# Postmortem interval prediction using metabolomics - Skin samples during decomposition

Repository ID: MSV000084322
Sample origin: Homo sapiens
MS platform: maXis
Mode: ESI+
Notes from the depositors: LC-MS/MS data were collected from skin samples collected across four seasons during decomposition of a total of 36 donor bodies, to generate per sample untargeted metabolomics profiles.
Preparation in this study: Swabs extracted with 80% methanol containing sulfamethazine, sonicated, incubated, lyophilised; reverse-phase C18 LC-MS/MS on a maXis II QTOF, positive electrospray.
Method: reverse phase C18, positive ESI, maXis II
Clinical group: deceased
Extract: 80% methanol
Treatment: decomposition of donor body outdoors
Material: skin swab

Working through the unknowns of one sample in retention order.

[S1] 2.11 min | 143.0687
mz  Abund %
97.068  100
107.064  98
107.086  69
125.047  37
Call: Composition C7H11O3+; not identified further. A better scan would help confirm this.

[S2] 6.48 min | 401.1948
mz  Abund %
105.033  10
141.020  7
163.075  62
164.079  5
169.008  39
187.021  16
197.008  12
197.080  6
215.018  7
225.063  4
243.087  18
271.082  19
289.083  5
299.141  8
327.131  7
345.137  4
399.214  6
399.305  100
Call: Best ion formula, uncertain: C23H29O6+. A better scan would help confirm this. Some main peaks are unassigned, so the spectrum may be mixed.

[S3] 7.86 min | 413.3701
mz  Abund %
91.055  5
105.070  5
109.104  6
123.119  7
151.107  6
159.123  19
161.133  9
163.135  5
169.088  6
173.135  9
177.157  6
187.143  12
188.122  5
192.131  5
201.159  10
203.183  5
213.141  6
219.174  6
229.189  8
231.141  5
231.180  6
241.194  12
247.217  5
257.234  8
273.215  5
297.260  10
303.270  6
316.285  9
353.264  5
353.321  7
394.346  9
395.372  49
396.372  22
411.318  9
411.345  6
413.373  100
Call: Low-mass fragments fit 161.133 C12H17+, 123.119 C9H15+, 91.055 C7H7+.

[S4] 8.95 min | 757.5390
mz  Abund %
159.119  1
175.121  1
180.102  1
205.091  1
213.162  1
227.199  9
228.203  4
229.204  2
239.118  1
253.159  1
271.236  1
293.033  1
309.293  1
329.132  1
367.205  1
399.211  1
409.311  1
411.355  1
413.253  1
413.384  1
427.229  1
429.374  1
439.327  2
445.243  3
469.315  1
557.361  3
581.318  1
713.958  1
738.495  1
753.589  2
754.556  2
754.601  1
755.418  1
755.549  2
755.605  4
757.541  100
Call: Best ion formula, uncertain: C40H78NaO11+. Another ion of the same compound would help confirm this.

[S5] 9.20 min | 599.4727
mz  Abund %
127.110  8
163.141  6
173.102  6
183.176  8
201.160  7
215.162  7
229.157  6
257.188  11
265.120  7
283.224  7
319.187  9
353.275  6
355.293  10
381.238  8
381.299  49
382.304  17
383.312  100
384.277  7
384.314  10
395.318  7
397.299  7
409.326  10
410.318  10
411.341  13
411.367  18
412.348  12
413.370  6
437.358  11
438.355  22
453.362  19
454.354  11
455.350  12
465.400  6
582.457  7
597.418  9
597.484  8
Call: Best ion formula, uncertain: C38H63O5+. A better scan would help confirm this.
Fragment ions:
183.176 = C12H23O+
215.162 = C12H23O3+
229.157 = C16H21O+
257.188 = C18H25O+
265.120 = C18H17O2+
283.224 = C17H31O3+
319.187 = C19H27O4+
381.299 = C23H41O4+
383.312 = C23H43O4+
395.318 = C24H43O4+
397.299 = C23H41O5+
411.367 = C29H47O+
453.362 = C27H49O5+
455.350 = C30H47O3+
Possible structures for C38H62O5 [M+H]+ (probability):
CCC(CCC(C)C1CCC2C3C(=O)C=C4CC(OC(=O)CCCCCCCC(=O)O)CCC4(C)C3CCC12C)C(C)C (in silico) 0.10
something else 0.90
